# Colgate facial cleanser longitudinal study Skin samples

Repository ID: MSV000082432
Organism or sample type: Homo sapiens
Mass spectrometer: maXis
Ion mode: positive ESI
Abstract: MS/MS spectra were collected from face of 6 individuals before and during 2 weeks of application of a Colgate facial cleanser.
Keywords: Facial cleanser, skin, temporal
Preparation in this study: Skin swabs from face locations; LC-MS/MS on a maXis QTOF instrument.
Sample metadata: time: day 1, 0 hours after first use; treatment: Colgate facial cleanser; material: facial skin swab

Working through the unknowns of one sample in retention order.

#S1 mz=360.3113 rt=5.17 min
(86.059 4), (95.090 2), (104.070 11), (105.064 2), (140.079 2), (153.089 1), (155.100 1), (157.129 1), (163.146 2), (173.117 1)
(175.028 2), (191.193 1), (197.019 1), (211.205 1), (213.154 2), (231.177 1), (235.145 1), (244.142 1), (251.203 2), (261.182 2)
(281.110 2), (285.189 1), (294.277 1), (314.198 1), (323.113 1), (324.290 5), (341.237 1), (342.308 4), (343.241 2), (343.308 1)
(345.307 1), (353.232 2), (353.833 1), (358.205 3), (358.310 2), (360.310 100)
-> Tentative composition C20H42NO4+. This scan alone may not settle the call.

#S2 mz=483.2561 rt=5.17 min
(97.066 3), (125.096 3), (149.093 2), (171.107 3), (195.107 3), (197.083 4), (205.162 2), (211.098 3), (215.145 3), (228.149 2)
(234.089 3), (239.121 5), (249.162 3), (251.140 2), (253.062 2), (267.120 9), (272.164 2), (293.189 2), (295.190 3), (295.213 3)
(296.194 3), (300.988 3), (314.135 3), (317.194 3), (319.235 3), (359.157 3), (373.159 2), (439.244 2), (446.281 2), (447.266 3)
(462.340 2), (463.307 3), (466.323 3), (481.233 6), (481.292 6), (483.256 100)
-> Ion formula C23H40NaO9+; adduct and structure open. Another ion of the same compound would help confirm this.

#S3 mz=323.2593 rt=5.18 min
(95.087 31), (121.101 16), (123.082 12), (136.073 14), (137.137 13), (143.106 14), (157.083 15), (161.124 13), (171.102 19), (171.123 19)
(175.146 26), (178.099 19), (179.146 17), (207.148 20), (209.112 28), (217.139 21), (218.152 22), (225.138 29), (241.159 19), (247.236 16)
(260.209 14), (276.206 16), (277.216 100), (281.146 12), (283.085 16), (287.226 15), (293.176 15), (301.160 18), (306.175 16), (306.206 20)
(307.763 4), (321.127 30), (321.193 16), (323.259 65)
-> Tentative composition C20H35O3+. This scan alone may not settle the call. Much of the strong signal is not assigned to this ion.

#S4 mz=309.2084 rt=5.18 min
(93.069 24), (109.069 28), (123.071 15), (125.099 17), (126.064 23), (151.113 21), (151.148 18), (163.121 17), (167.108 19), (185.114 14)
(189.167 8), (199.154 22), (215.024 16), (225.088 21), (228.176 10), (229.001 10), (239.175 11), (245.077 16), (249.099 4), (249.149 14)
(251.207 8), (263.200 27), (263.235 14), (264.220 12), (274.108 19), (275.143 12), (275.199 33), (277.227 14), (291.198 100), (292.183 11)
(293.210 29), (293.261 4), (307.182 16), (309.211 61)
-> Precursor loses NH3 to 292.183, H2O to 291.198. Small ions: 151.148 C11H19+, 151.113 C10H15O+.

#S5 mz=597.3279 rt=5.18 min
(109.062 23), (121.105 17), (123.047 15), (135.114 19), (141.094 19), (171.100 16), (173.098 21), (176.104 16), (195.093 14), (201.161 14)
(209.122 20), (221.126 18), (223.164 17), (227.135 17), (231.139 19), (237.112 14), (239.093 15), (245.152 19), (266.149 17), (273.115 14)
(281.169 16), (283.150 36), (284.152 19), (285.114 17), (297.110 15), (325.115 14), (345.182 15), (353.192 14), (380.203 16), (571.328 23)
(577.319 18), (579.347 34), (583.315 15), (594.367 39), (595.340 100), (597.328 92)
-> Tentative composition C29H50NaO11+. Another ion of the same compound would help confirm this.

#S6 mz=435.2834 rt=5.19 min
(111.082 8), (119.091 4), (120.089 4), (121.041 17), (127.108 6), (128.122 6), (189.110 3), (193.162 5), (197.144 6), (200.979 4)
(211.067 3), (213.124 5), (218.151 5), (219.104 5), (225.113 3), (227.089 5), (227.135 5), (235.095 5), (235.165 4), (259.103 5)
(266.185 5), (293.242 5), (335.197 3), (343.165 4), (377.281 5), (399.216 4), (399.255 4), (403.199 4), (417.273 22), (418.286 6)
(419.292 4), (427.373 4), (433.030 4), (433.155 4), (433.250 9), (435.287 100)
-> Tentative composition C24H39N2O5+. This scan alone may not settle the call.

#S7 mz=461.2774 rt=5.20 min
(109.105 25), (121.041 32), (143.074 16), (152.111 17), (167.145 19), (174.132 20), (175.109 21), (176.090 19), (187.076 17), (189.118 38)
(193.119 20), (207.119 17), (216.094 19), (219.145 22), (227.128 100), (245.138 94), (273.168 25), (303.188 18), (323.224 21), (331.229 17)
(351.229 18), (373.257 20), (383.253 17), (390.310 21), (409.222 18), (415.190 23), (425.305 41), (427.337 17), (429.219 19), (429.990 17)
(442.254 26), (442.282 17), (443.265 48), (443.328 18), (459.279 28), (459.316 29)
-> Tentative composition C23H41O9+. This scan alone may not settle the call. Much of the strong signal is not assigned to this ion.

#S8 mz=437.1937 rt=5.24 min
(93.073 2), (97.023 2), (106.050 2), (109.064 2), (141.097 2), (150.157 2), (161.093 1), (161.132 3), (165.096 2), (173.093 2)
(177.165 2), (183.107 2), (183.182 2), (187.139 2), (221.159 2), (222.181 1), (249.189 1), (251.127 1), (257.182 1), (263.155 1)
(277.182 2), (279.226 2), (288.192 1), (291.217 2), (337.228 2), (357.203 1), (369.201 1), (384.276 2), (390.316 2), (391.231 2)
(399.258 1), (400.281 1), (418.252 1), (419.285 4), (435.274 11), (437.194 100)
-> Tentative composition C24H30NaO6+. This scan alone may not settle the call.
